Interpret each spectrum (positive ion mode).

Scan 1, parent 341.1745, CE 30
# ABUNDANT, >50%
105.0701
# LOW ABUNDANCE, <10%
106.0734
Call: Likely formula C21H24O4 ([M+H]+, ion C21H25O4+). Retention time: 6.0 min.
Annotated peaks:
- 105.0701 C8H9+
Possible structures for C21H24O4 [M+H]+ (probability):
- 3,9-bis(4-methylphenyl)-2,4,8,10-tetraoxaspiro[5.5]undecane, Cc1ccc(C2OCC3(CO2)COC(c2ccc(C)cc2)OC3)cc1 (0.48)
- 3,9-bis(2-methylphenyl)-2,4,8,10-tetraoxaspiro[5.5]undecane, Cc1ccccc1C1OCC2(CO1)COC(c1ccccc1C)OC2 (0.03)
- other (0.49)

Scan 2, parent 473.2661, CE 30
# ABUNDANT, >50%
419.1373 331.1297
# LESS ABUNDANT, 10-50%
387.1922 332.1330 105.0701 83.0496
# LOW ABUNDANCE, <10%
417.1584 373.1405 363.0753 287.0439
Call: Fragments with one fitting formula: 105.0701 C8H9+, 83.0496 C5H7O+. Retention time: 6.1 min.

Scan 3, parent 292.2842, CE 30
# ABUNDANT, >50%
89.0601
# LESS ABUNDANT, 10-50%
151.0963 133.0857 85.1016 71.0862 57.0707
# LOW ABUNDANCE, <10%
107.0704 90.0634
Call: [M+NH4]+ of C16H34O3; a weak lead is 2-(2-dodecoxyethoxy)ethanol, CCCCCCCCCCCCOCCOCCO or something close to it. Class: Organooxygen compounds. The spectrum may be mixed. Retention time: 6.1 min.
Annotated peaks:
- 107.0704 C4H11O3+
- 85.1016 C6H13+
- 71.0862 C5H11+
- 57.0707 C4H9+
Possible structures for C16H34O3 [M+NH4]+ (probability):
- 2-(2-dodecoxyethoxy)ethanol, CCCCCCCCCCCCOCCOCCO (0.67)
- other (0.33)

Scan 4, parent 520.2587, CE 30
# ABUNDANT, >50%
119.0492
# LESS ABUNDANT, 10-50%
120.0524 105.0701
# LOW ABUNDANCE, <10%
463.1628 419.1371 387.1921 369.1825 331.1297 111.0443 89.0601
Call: Fragments with one fitting formula: 105.0701 C8H9+, 89.0601 C4H9O2+. The spectrum may be mixed. Retention time: 6.1 min.

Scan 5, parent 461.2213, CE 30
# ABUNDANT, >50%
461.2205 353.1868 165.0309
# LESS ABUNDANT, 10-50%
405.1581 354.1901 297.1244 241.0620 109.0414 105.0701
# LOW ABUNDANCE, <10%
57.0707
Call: Fragments with one fitting formula: 105.0701 C8H9+. Retention time: 6.2 min.

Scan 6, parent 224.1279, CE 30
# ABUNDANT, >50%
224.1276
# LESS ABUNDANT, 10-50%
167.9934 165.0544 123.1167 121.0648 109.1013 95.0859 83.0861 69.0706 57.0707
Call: Tentative composition C12H18NO3+. Possibly formed in the source. Retention time: 6.0 min.
Annotated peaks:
- 224.1276 precursor
- 165.0544 C9H9O3+ (loss of C3H9N)
- 121.0648 C8H9O+
- 109.1013 C8H13+
- 95.0859 C7H11+
- 83.0861 C6H11+
- 69.0706 C5H9+
- 57.0707 C4H9+

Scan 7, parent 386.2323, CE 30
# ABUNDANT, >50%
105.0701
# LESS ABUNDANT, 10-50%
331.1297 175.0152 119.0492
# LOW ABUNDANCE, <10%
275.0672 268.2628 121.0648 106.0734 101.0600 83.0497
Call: Tentative composition C23H32NO4+. Retention time: 6.0 min.
Annotated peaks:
- 121.0648 C8H9O+
- 119.0492 C8H7O+
- 105.0701 C8H9+
- 101.0600 C5H9O2+
- 83.0497 C5H7O+

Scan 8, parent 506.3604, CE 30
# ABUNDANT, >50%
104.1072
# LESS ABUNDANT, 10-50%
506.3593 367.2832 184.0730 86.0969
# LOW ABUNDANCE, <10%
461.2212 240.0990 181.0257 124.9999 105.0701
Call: Likely formula C26H52NO6P ([M+H]+, ion C26H53NO6P+). Class: Glycerophospholipids. Retention time: 6.1 min.
Annotated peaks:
- 506.3593 precursor
- 184.0730 C5H15NO4P+
- 181.0257 C5H10O5P+
- 124.9999 C2H6O4P+
- 105.0701 C8H9+
- 104.1072 C5H14NO+
- 86.0969 C5H12N+

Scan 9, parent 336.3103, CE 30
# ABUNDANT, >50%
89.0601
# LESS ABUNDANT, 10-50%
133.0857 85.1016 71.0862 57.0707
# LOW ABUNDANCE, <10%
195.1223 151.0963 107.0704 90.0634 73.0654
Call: Likely Triethylene Glycol Monododecyl Ether, CCCCCCCCCCCCOCCOCCOCCO or a close isomer (C18H38O4, [M+NH4]+). Class: Organooxygen compounds. The spectrum may be mixed. Retention time: 6.2 min.
Annotated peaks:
- 107.0704 C4H11O3+
- 85.1016 C6H13+
- 71.0862 C5H11+
- 57.0707 C4H9+
Possible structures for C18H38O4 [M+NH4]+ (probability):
- Triethylene Glycol Monododecyl Ether, CCCCCCCCCCCCOCCOCCOCCO (0.76)
- other (0.24)

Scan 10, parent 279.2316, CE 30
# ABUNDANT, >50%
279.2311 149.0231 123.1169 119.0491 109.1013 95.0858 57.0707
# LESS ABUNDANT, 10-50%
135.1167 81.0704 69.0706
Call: Composition C18H31O2+; not identified further. Retention time: 6.1 min.
Annotated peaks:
- 279.2311 precursor
- 135.1167 C10H15+
- 119.0491 C8H7O+
- 109.1013 C8H13+
- 95.0858 C7H11+
- 81.0704 C6H9+
- 69.0706 C5H9+
- 57.0707 C4H9+

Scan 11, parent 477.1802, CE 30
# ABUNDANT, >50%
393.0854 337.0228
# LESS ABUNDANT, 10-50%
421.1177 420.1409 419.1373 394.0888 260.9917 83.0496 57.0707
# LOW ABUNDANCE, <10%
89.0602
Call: Likely formula C21H34O8P2 ([M+H]+, ion C21H35O8P2+). Retention time: 6.0 min.

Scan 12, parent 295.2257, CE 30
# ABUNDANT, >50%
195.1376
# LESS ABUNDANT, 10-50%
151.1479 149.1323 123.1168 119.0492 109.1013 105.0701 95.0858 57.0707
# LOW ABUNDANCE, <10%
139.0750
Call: Ranked ion formulas (unconfirmed): C18H31O3+ (87% of fragment height). Under C18H31O3+: assigned ions: 195.1376 C12H19O2+, 151.1479 C11H19+, 149.1323 C11H17+, 139.0750 C8H11O2+, 119.0492 C8H7O+, 109.1013 C8H13+, 105.0701 C8H9+, 95.0858 C7H11+, 57.0707 C4H9+. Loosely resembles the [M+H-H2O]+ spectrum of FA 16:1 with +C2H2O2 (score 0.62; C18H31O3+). Retention time: 6.1 min.

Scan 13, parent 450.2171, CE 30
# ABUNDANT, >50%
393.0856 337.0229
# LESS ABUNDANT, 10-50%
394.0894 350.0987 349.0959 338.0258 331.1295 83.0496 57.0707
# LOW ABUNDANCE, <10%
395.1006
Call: Fragments with one fitting formula: 83.0496 C5H7O+. Retention time: 6.0 min.

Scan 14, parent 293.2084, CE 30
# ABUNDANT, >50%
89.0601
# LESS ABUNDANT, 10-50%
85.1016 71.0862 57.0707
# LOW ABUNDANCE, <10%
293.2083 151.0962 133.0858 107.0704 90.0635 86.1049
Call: Tentative composition C16H30NaO3+. Another ion of the same compound would help confirm this. Retention time: 6.2 min.
Annotated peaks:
- 293.2083 precursor
- 107.0704 C4H11O3+
- 85.1016 C6H13+
- 71.0862 C5H11+
- 57.0707 C4H9+

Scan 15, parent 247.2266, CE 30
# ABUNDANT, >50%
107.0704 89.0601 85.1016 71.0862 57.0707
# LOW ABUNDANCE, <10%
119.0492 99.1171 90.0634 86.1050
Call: [M+H]+ of C14H30O3; a weak lead is 2-(2-decoxyethoxy)ethanol, CCCCCCCCCCOCCOCCO or something close to it. Class: Organooxygen compounds. Retention time: 6.1 min.
Annotated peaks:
- 107.0704 C4H11O3+
- 85.1016 C6H13+
- 71.0862 C5H11+
- 57.0707 C4H9+
Possible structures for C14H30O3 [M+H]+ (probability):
- 2-(2-decoxyethoxy)ethanol, CCCCCCCCCCOCCOCCO (0.69)
- other (0.31)

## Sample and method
Organism or sample type: Cricetulus griseus
Mass spectrometer: Thermo Q Exactive Orbitrap
Study design: Lipidomics of Golgi membrane from Chinese hamster ovary cells to detect short acyl chain phosphatidylcholines. The finding suggests how short phosphatidic acid and diacylglycerol could be generated for COPI vesicle fission. Only one run is present, so there is no comparison.
Extract: acidified chloroform/methanol (1:2)
Material: Golgi membrane from CHO cells
Run details: chromatography: Reversed phase; ACQUITY BEH C8 column (2.1 × 100 mm, 1.7 µm); Golgi membrane sample
Title: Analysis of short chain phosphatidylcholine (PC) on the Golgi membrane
